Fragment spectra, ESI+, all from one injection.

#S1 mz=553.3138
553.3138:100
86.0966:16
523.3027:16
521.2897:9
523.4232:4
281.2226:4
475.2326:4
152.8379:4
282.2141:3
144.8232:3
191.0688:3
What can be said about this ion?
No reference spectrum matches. No formula scored well. Losses from the precursor: CH2O to 523.3027. Low-mass fragments fit 86.0966 C5H12N+. Commonly read as 86.0966 (leucine or isoleucine immonium), though other structures fit. Eluted at 4.8 min.

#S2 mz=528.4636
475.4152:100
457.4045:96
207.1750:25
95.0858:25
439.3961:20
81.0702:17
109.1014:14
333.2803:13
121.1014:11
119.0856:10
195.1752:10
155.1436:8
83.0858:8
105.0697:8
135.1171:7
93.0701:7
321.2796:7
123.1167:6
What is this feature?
Ion formula probably C31H62NO5+. Confidence 0.83. Eluted at 6.8 min.
Assigned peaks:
  475.4152 = C31H55O3+ (2 H2O + NH3 lost)
  457.4045 = C31H53O2+ (H9NO3 lost)
  207.1750 = C14H23O+
  195.1752 = C13H23O+
  155.1436 = C10H19O+
  135.1171 = C10H15+
  123.1167 = C9H15+
  121.1014 = C9H13+
  119.0856 = C9H11+
  109.1014 = C8H13+
  105.0697 = C8H9+
  95.0858 = C7H11+
  93.0701 = C7H9+
  83.0858 = C6H11+
  81.0702 = C6H9+

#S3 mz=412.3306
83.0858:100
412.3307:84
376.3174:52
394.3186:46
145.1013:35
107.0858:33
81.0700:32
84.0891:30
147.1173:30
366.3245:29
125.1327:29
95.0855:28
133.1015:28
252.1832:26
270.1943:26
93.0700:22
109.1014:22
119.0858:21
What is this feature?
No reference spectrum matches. No formula scored well. Losses from the precursor: CH2O2 to 366.3245. Low-mass fragments fit 147.1173 C11H15+, 145.1013 C11H13+, 133.1015 C10H13+, 125.1327 C9H17+, 119.0858 C9H11+, 109.1014 C8H13+, 107.0858 C8H11+, 95.0855 C7H11+, 93.0700 C7H9+, 83.0858 C6H11+, 81.0700 C6H9+. Eluted at 6.7 min.

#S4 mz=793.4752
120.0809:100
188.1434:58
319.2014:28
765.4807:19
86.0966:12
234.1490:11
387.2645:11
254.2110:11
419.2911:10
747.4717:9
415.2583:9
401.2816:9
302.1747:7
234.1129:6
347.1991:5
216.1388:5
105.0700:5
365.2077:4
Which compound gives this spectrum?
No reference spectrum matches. No formula scored well. Losses from the precursor: CO to 765.4807. Low-mass fragments fit 120.0809 C8H10N+, 86.0966 C5H12N+. Commonly read as 120.0809 (phenylalanine immonium), though other structures fit. Eluted at 5.6 min.

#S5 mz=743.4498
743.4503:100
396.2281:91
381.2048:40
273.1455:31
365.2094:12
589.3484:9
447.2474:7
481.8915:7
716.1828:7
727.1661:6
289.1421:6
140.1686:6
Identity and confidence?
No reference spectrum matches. Tentative formulas, best first: C44H64NaO8+ 0.16. Eluted at 6.3 min.

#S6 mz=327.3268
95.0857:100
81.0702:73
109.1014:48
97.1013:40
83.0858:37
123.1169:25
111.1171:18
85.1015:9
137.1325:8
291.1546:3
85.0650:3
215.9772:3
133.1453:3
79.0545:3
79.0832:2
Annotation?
Likely formula C21H42O2 ([M+H]+, ion C21H43O2+). Confidence 0.86. Eluted at 7.5 min.
Candidates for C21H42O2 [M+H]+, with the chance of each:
  henicos-12-ene-1,2-diol, CCCCCCCCC=CCCCCCCCCCC(O)CO 7%
  10-hydroxyhenicosan-2-one, CCCCCCCCCCCC(O)CCCCCCCC(C)=O 3%
  other 90%
Assigned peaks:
  137.1325 = C10H17+ (C11H26O2 lost)
  123.1169 = C9H15+
  111.1171 = C8H15+
  109.1014 = C8H13+
  97.1013 = C7H13+
  95.0857 = C7H11+
  85.1015 = C6H13+
  83.0858 = C6H11+
  81.0702 = C6H9+

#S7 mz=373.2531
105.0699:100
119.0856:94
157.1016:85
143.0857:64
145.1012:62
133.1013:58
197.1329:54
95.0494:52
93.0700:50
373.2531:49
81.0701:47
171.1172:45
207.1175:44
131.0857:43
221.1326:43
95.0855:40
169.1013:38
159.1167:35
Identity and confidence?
Ion formula probably C27H33O+. This ion alone may not settle the call. Confidence 0.53. Eluted at 4.9 min.
Assigned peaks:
  373.2531 = C27H33O+ precursor
  221.1326 = C17H17+ (C10H16O lost)
  207.1175 = C16H15+ (C11H18O lost)
  197.1329 = C15H17+ (C12H16O lost)
  171.1172 = C13H15+
  169.1013 = C13H13+
  159.1167 = C12H15+
  157.1016 = C12H13+
  145.1012 = C11H13+
  143.0857 = C11H11+
  133.1013 = C10H13+
  131.0857 = C10H11+
  119.0856 = C9H11+
  105.0699 = C8H9+
  95.0855 = C7H11+
  95.0494 = C6H7O+
  93.0700 = C7H9+
  81.0701 = C6H9+

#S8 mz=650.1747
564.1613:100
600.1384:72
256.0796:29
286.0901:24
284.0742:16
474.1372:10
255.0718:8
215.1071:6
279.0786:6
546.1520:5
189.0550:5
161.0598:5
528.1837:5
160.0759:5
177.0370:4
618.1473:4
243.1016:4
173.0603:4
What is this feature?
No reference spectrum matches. Tentative formulas, best first: C33H29N3NaO10+ 0.44. Eluted at 5.9 min.

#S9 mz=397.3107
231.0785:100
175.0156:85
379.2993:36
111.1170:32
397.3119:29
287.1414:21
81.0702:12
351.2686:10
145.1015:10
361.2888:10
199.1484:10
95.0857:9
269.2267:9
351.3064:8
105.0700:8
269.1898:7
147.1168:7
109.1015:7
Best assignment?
Ion formula probably C27H41O2+. Some main peaks are unassigned, so the spectrum may be mixed. Eluted at 6.3 min.

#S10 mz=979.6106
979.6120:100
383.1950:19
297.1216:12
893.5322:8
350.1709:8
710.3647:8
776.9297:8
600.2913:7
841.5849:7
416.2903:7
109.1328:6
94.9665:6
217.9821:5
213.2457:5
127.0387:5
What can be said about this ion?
Likely formula C51H84N6O11 ([M+Na]+, ion C51H84N6NaO11+). Class: Peptidomimetics. This ion alone may not settle the call. Confidence 0.80. Eluted at 7.5 min.
Assigned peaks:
  979.6120 = C51H84N6NaO11+ precursor
  350.1709 = C17H24N3O5+
  297.1216 = C15H18N2NaO3+
  127.0387 = C6H7O3+

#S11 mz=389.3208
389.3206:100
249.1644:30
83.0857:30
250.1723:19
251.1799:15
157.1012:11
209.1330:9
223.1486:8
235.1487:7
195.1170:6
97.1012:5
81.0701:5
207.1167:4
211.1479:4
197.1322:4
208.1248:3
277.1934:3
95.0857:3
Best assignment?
Ion formula probably C29H41+. Confidence 0.78. Eluted at 7.3 min.
Assigned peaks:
  389.3206 = C29H41+ precursor
  251.1799 = C19H23+ (C10H18 lost)
  250.1723 = C19H22+•
  249.1644 = C19H21+ (C10H20 lost)
  235.1487 = C18H19+ (C11H22 lost)
  223.1486 = C17H19+ (C12H22 lost)
  211.1479 = C16H19+ (C13H22 lost)
  209.1330 = C16H17+ (C13H24 lost)
  208.1248 = C16H16+•
  207.1167 = C16H15+ (C13H26 lost)
  197.1322 = C15H17+ (C14H24 lost)
  195.1170 = C15H15+ (C14H26 lost)
  157.1012 = C12H13+
  97.1012 = C7H13+
  95.0857 = C7H11+
  83.0857 = C6H11+
  81.0701 = C6H9+

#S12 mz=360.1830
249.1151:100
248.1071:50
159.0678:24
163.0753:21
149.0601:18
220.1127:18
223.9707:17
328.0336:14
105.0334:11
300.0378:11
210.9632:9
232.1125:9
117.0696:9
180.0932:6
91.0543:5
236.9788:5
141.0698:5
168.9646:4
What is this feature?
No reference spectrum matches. Tentative formulas, best first: C17H30NO5S+ 0.21. Low-mass fragments fit 117.0696 C9H9+. Eluted at 4.7 min.

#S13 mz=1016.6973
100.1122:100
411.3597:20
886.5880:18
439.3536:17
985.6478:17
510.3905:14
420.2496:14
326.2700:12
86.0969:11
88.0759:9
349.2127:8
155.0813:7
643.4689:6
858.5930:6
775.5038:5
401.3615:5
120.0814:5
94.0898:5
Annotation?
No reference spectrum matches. No formula scored well. Low-mass fragments fit 155.0813 C7H11N2O2+, 100.1122 C6H14N+, 88.0759 C4H10NO+, 86.0969 C5H12N+. Eluted at 8.4 min.

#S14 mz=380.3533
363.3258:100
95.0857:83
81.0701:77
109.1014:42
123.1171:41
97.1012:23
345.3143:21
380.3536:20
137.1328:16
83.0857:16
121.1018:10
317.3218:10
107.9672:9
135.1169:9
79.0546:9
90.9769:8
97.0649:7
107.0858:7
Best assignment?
Likely formula C24H42O2 ([M+NH4]+, ion C24H46NO2+). Confidence 0.85. Eluted at 7.4 min.
Assigned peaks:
  380.3536 = C24H46NO2+ precursor
  363.3258 = C24H43O2+ (NH3 lost)
  345.3143 = C24H41O+ (H2O + NH3 lost)
  317.3218 = C23H41+ (CH5NO2 lost)
  137.1328 = C10H17+
  135.1169 = C10H15+
  123.1171 = C9H15+
  121.1018 = C9H13+
  109.1014 = C8H13+
  107.0858 = C8H11+
  97.1012 = C7H13+
  97.0649 = C6H9O+
  95.0857 = C7H11+
  83.0857 = C6H11+
  81.0701 = C6H9+
  79.0546 = C6H7+

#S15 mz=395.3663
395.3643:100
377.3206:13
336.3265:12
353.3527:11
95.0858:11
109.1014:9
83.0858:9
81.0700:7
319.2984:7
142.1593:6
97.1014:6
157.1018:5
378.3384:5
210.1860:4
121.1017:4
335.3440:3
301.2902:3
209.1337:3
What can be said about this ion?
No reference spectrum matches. No formula scored well. Losses from the precursor: C2H4O2 to 335.3440. Low-mass fragments fit 157.1018 C12H13+, 142.1593 C9H20N+, 121.1017 C9H13+, 109.1014 C8H13+, 97.1014 C7H13+, 95.0858 C7H11+, 83.0858 C6H11+, 81.0700 C6H9+. Eluted at 7.1 min.

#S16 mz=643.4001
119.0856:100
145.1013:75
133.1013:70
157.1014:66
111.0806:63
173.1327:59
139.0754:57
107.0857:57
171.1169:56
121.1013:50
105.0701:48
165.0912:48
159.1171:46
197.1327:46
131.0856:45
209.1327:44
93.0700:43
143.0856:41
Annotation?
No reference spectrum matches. Tentative formulas, best first: C41H55O6+ 0.73. The first would be C41H54O6 as [M+H]+. If C41H55O6+: peaks explained: 209.1327 C16H17+, 197.1327 C15H17+, 173.1327 C13H17+, 171.1169 C13H15+, 165.0912 C10H13O2+, 159.1171 C12H15+, 157.1014 C12H13+, 145.1013 C11H13+, 143.0856 C11H11+, 139.0754 C8H11O2+, 133.1013 C10H13+, 131.0856 C10H11+, 121.1013 C9H13+, 119.0856 C9H11+, 111.0806 C7H11O+, 107.0857 C8H11+, 105.0701 C8H9+, 93.0700 C7H9+. Eluted at 6.8 min.

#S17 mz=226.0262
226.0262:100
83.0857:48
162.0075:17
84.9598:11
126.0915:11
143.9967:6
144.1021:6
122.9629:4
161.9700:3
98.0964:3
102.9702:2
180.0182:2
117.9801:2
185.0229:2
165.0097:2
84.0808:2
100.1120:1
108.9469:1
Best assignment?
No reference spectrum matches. No formula scored well. Eluted at 5.7 min.

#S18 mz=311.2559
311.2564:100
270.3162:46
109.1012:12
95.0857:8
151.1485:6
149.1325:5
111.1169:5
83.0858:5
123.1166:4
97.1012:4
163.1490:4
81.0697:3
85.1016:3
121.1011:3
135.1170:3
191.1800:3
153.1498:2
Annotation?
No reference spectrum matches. No formula scored well. Low-mass fragments fit 123.1166 C9H15+, 111.1169 C8H15+, 109.1012 C8H13+, 97.1012 C7H13+, 95.0857 C7H11+, 85.1016 C6H13+, 83.0858 C6H11+, 81.0697 C6H9+. Eluted at 6.5 min.

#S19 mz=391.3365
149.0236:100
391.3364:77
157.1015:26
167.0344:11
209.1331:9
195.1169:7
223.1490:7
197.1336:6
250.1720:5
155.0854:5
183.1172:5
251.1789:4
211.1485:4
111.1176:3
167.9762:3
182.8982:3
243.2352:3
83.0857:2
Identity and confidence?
Ion formula C29H43+; adduct and structure open. This ion alone may not settle the call. Some main peaks are unassigned, so the spectrum may be mixed. Eluted at 7.6 min.

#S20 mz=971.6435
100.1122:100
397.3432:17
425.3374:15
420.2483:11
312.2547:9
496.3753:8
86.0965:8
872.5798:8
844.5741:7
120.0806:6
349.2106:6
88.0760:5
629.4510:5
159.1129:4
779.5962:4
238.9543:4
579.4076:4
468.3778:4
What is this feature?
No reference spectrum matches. No formula scored well. Low-mass fragments fit 120.0806 C8H10N+, 100.1122 C6H14N+, 88.0760 C4H10NO+, 86.0965 C5H12N+. Eluted at 8.0 min.

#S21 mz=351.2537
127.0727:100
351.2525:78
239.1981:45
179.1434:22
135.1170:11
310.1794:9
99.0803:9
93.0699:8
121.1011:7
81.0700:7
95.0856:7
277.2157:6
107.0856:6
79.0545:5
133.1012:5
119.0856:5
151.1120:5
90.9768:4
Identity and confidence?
Ion formula C21H35O4+; adduct and structure open. Eluted at 4.8 min.

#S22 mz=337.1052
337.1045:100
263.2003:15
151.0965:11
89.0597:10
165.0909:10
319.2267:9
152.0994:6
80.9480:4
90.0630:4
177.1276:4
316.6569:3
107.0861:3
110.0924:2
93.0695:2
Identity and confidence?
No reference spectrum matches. No formula scored well. Low-mass fragments fit 107.0861 C8H11+, 93.0695 C7H9+, 89.0597 C4H9O2+. Commonly read as 89.0597 (polyethylene glycol unit), though other structures fit. Eluted at 5.7 min.

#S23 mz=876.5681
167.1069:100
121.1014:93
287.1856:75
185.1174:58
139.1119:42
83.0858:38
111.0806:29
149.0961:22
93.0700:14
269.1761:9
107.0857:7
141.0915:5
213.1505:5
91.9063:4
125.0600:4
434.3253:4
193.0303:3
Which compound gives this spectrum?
Ion formula probably C45H82NO15+. Confidence 0.82. Eluted at 7.7 min.
Assigned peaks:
  287.1856 = C15H27O5+
  185.1174 = C10H17O3+
  167.1069 = C10H15O2+
  149.0961 = C10H13O+
  141.0915 = C8H13O2+
  139.1119 = C9H15O+
  125.0600 = C7H9O2+
  121.1014 = C9H13+
  111.0806 = C7H11O+
  107.0857 = C8H11+
  93.0700 = C7H9+
  83.0858 = C6H11+

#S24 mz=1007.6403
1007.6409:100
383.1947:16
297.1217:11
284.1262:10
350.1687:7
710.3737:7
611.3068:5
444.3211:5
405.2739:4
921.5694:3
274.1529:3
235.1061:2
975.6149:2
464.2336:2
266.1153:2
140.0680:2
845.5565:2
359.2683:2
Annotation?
Likely formula C53H88N6O11 ([M+Na]+, ion C53H88N6NaO11+). Class: Peptidomimetics. This ion alone may not settle the call. Confidence 0.80. Eluted at 8.4 min.
Assigned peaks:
  1007.6409 = C53H88N6NaO11+ precursor
  975.6149 = C52H84N6NaO10+ (CH4O lost)
  710.3737 = C35H53N5NaO9+
  297.1217 = C15H18N2NaO3+
  284.1262 = C15H19NNaO3+
  274.1529 = C13H21N3NaO2+
  266.1153 = C15H17NNaO2+
  235.1061 = C10H16N2NaO3+
  140.0680 = C5H11NNaO2+

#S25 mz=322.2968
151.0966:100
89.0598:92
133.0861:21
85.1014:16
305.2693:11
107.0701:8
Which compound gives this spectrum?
Tentatively 2-[2-(2-undecoxyethoxy)ethoxy]ethanol, CCCCCCCCCCCOCCOCCOCCO or a related isomer (C17H36O4, [M+NH4]+). Class: Organooxygen compounds. Confidence 0.69. Eluted at 5.4 min.
Candidates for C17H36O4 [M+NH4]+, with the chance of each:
  2-[2-(2-undecoxyethoxy)ethoxy]ethanol, CCCCCCCCCCCOCCOCCOCCO 69%
  2-[2-[2-(9-methyldecoxy)ethoxy]ethoxy]ethanol, CC(C)CCCCCCCCOCCOCCOCCO 7%
  other 24%
Assigned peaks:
  305.2693 = C17H37O4+ (NH3 lost)
  151.0966 = C6H15O4+ (C11H25N lost)
  107.0701 = C4H11O3+
  85.1014 = C6H13+

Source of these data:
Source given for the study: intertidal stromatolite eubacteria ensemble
MS platform: Q Exactive
Preparation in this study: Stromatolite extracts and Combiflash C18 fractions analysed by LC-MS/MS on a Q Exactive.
Setting: intertidal pool
Data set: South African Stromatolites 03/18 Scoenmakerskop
